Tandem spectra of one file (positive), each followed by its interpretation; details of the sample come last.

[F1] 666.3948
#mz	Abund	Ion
95.0853	100	C7H11+
481.3889	71	C29H53O5+
184.0731	34	C5H15NO4P+
71.0856	10	C5H11+
57.0703	9	C4H9+
85.1013	8	C6H13+
365.2390	6
510.3059	6
159.1017	6	C8H15O3+
110.8684	6
Annotation?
Tentatively the lipid PS 26:1;O (C32H60NO11P, [M+H]+). Eluted at 302 s.

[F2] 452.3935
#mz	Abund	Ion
89.0596	100
133.0857	66
239.1486	61	C10H23O6+
177.1119	10
151.0964	5	C6H15O4+
195.1233	3
What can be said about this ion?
Likely CCCCCCCCCCCCCCOCCOCCOCCOCCOCCO or a close isomer (C24H50O6, [M+NH4]+). Eluted at 317 s.
Possible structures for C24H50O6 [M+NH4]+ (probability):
  CCCCCCCCCCCCCCOCCOCCOCCOCCOCCO 0.75
  not listed 0.25

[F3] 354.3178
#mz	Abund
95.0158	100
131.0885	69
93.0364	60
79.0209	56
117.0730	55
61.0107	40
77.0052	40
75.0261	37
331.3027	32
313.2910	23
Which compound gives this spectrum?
No confident formula. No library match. Eluted at 376 s.

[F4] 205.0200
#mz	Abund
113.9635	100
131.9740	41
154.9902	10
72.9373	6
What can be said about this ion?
Reads as inorganic or metal-containing ion. Eluted at 624 s.

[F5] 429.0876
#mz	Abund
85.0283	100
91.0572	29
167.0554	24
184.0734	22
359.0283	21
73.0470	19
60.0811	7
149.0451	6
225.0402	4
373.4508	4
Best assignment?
Reads as siloxane background ion. This scan alone may not settle the call. Eluted at 304 s.

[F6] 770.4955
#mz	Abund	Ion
184.0728	100	C5H15NO4P+
195.0025	16
86.0964	15	C5H12N+
575.0433	5
436.6902	4
252.1946	4	C15H26NO2+
Annotation?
Likely formula C41H72NO10P ([M+H]+, ion C41H73NO10P+). Eluted at 330 s.

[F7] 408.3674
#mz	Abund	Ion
89.0596	100
195.1223	91	C8H19O5+
133.0856	48
151.0956	8	C6H15O4+
184.0747	6
177.1113	5
71.0857	5	C5H11+
218.7830	4
393.6799	4
112.9819	4
Annotation?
Tentatively 2-[2-[2-(2-tetradecoxyethoxy)ethoxy]ethoxy]ethanol, CCCCCCCCCCCCCCOCCOCCOCCOCCO or a related isomer (C22H46O5, [M+NH4]+). Class: Organooxygen compounds. Eluted at 320 s.
Possible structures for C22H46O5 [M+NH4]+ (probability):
  2-[2-[2-(2-tetradecoxyethoxy)ethoxy]ethoxy]ethanol, CCCCCCCCCCCCCCOCCOCCOCCOCCO 0.38
  not listed 0.62

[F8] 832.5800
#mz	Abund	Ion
184.0728	100
146.9814	52	C2H5NaO4P+
86.0963	44	C5H12N+
756.5937	7
91.0470	6
101.0928	6
266.9793	6
Identity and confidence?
Ion formula probably C46H84NNaO8P+. Class: Glycerophospholipids. Eluted at 360 s.

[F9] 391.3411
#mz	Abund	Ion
89.0596	100
195.1220	45	C8H19O5+
133.0856	44
273.1104	6
244.2515	5
53.9902	4
What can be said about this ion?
Likely 2-[2-[2-(2-tetradecoxyethoxy)ethoxy]ethoxy]ethanol, CCCCCCCCCCCCCCOCCOCCOCCOCCO or a close isomer (C22H46O5, [M+H]+). Class: Organooxygen compounds. Eluted at 321 s.
Possible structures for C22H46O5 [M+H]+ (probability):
  2-[2-[2-(2-tetradecoxyethoxy)ethoxy]ethoxy]ethanol, CCCCCCCCCCCCCCOCCOCCOCCOCCO 0.72
  not listed 0.28

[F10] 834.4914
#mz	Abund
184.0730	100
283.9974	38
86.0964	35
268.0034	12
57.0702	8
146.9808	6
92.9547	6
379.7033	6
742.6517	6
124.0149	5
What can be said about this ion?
Fragments with one fitting formula: 86.0964 C5H12N+, 57.0702 C4H9+. No confident formula. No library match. Eluted at 638 s.

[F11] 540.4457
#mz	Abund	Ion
89.0596	100
133.0857	66
327.2008	26	C14H31O8+
177.1118	13
239.1481	3
Best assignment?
Tentatively CCCCCCCCCCCCCCOCCOCCOCCOCCOCCOCCOCCO or a related isomer (C28H58O8, [M+NH4]+). Class: Organooxygen compounds. Eluted at 314 s.
Possible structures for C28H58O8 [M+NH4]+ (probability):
  CCCCCCCCCCCCCCOCCOCCOCCOCCOCCOCCOCCO 0.36
  not listed 0.64

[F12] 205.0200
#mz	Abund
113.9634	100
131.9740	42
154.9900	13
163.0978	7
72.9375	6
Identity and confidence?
Reads as inorganic or metal-containing ion. Eluted at 654 s.

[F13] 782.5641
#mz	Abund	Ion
146.9814	100	C2H5NaO4P+
86.0963	36	C5H12N+
184.0733	23
121.1014	7	C9H13+
513.0702	6
547.0804	6
81.0701	6	C6H9+
264.2677	6	C18H34N+
71.0791	5
213.1089	5	C9H18NaO4+
What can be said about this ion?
Probably PC 34:1, C42H82NO8P, as [M+Na]+. Eluted at 330 s.

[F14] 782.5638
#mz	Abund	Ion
146.9814	100	C2H5NaO4P+
86.0963	41	C5H12N+
184.0730	17
95.0853	13	C7H11+
599.5001	12
57.0702	8	C4H9+
81.0698	7	C6H9+
85.1012	7	C6H13+
83.0854	7	C6H11+
97.1012	4
What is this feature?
Ion formula probably C42H82NNaO8P+. Eluted at 638 s.

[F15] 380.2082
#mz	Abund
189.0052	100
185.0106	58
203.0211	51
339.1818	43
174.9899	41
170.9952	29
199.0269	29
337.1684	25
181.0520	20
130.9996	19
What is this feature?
Reads as metal adduct ion. Eluted at 358 s.

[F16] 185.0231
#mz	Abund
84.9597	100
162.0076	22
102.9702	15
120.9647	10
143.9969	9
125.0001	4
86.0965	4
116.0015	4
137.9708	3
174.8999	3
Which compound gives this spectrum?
Likely calcium adduct ion: CaC5H9N2O3+. Eluted at 446 s.

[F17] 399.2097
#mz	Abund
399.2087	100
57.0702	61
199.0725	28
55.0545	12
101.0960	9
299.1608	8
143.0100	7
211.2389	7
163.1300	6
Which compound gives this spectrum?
Fragments with one fitting formula: 101.0960 C6H13O+, 57.0702 C4H9+, 55.0545 C4H7+. No confident formula. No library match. Eluted at 642 s.

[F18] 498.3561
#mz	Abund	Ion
107.0490	100	C7H7O+
163.1117	50	C11H15O+
285.1472	34	C18H21O3+
247.1686	33	C16H23O2+
219.1743	24	C15H23O+
191.1059	22	C12H15O2+
57.0703	10	C4H9+
493.1362	6
369.2041	6	C23H29O4+
72.8963	5
Best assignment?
Likely formula C31H44O4 ([M+NH4]+, ion C31H48NO4+). Eluted at 653 s.

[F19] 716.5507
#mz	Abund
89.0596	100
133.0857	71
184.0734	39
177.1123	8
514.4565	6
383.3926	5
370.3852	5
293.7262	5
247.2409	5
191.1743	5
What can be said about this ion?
Fragments with one fitting formula: 133.0857 C6H13O3+, 89.0596 C4H9O2+. No confident formula. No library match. Eluted at 307 s.

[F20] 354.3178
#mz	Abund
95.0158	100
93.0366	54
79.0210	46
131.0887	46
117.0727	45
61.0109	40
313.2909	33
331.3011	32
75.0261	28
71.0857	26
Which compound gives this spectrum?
Fragments with one fitting formula: 71.0857 C5H11+. No confident formula. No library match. Eluted at 346 s.

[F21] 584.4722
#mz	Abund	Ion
89.0596	100	C4H9O2+
133.0857	57	C6H13O3+
177.1114	16	C8H17O4+
371.2270	16	C16H35O9+
87.0441	4	C4H7O2+
Best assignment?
Tentatively CCCCCCCCCCCCCCOCCOCCOCCOCCOCCOCCOCCOCCO or a related isomer (C30H62O9, [M+NH4]+). Class: Organooxygen compounds. Eluted at 312 s.
Possible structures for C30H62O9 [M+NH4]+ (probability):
  CCCCCCCCCCCCCCOCCOCCOCCOCCOCCOCCOCCOCCO 0.36
  not listed 0.64

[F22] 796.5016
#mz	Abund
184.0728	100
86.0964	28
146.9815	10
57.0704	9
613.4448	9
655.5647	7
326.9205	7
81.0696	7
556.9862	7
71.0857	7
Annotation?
Fragments with one fitting formula: 86.0964 C5H12N+, 81.0696 C6H9+, 71.0857 C5H11+, 57.0704 C4H9+. No confident formula. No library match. Eluted at 336 s.

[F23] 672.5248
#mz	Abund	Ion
89.0596	100	C4H9O2+
133.0856	52	C6H13O3+
177.1117	16	C8H17O4+
87.0437	5	C4H7O2+
184.0737	3
487.8758	3
Best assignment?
Likely formula C34H70O11 ([M+NH4]+, ion C34H74NO11+). Class: Organooxygen compounds. Eluted at 308 s.
Possible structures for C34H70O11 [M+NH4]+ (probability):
  CCCCCCCCCCCCCCOCCOCCOCCOCCOCCOCCOCCOCCOCCOCCO 0.28
  CCCCCCCCCCCCC(C)OCCOCCOCCOCCOCCOCCOCCOCCOCCOCCO (in silico) 0.05
  not listed 0.67

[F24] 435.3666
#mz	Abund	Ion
89.0596	100
133.0856	54
239.1487	23	C10H23O6+
184.0735	9
86.0963	7
304.7570	6
285.0897	6
281.1617	5
304.7213	5
63.9511	5
Best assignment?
Tentatively CCCCCCCCCCCCCCOCCOCCOCCOCCOCCO or a related isomer (C24H50O6, [M+H]+). Class: Organooxygen compounds. Eluted at 318 s.
Possible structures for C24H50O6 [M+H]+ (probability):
  CCCCCCCCCCCCCCOCCOCCOCCOCCOCCO 0.51
  CCCCCCCCCCCCC(C)OCCOCCOCCOCCOCCO (in silico) 0.03
  not listed 0.46

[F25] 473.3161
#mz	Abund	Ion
361.1929	100	C21H30O3P+
305.1286	47	C17H22O3P+
417.2564	16	C25H38O3P+
249.0676	16	C13H14O3P+
107.9894	8
152.8414	8
399.9106	7
111.0557	7
88.0933	6
108.0153	6
What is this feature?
Likely formula C29H45O3P ([M+H]+, ion C29H46O3P+). Eluted at 627 s.
Possible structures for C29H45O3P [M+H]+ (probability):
  CC(C)(C)c1ccc(OP(C)(=O)Oc2ccc(C(C)(C)C)cc2C(C)(C)C)c(C(C)(C)C)c1 0.25
  bis(2,4-ditert-butylphenyl) methyl phosphite, COP(Oc1ccc(C(C)(C)C)cc1C(C)(C)C)Oc1ccc(C(C)(C)C)cc1C(C)(C)C 0.14
  Cc1cc(C(C)(C)C)c(OP(O)Oc2ccc(C(C)(C)C)cc2C(C)(C)C)c(C(C)(C)C)c1 0.11
  not listed 0.50

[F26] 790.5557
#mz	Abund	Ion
184.0730	100	C5H15NO4P+
185.0769	19
605.5466	14
86.0963	11	C5H12N+
57.0703	8	C4H9+
83.0854	5	C6H11+
95.0856	4	C7H11+
109.1006	4
85.1010	4
71.0858	4
What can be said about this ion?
Likely formula C42H80NO10P ([M+H]+, ion C42H81NO10P+). Class: Glycerophospholipids. Eluted at 645 s.

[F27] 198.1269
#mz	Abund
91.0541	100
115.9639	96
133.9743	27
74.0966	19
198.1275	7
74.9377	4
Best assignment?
The ion is C14H16N+. Much of the strong signal is not assigned to this ion. Eluted at 359 s.

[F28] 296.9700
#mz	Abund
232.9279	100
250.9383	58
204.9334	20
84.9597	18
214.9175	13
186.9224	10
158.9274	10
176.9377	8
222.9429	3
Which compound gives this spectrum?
Reads as inorganic or metal-containing ion. Eluted at 440 s.

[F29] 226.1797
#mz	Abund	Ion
90.9765	100
81.0697	55	C6H9+
226.1796	52	C13H24NO2+ precursor
173.1322	50	C13H17+
95.0854	41	C7H11+
180.1744	30	C12H22N+
220.9055	25
163.1479	25	C12H19+
121.1007	25	C9H13+
91.0540	24	C7H7+
Annotation?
The ion is C13H24NO2+. Eluted at 344 s.

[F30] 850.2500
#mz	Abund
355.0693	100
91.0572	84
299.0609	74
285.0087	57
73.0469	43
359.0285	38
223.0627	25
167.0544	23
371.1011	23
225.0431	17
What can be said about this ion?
Reads as siloxane background ion. Eluted at 712 s.

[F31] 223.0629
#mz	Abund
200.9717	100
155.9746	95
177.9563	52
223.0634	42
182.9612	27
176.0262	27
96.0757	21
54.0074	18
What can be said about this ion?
Reads as inorganic or metal-containing ion. Eluted at 653 s.

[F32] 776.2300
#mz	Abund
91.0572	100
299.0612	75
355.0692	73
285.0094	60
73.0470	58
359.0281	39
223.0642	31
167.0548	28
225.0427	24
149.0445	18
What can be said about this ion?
Reads as siloxane background ion. Eluted at 679 s.

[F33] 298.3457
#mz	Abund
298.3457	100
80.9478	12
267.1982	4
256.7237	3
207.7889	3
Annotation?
Ion formula probably C20H44N+. Eluted at 621 s.

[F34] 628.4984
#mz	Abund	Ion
89.0596	100	C4H9O2+
133.0857	61	C6H13O3+
177.1115	19	C8H17O4+
415.2519	12	C18H39O10+
87.0438	7	C4H7O2+
Best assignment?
Tentatively CCCCCCCCCCCCCCOCCOCCOCCOCCOCCOCCOCCOCCOCCO or a related isomer (C32H66O10, [M+NH4]+). Class: Organooxygen compounds. Eluted at 310 s.
Possible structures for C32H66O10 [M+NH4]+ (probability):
  CCCCCCCCCCCCCCOCCOCCOCCOCCOCCOCCOCCOCCOCCO 0.66
  not listed 0.34

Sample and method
Mass spectrometer: Q Exactive
Study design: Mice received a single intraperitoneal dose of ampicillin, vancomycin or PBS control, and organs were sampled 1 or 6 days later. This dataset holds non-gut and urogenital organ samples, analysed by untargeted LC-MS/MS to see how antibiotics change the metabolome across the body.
Run type: blank
Dataset: ABX 3D Mouse Plates 22-28
Keywords: 3DMouse
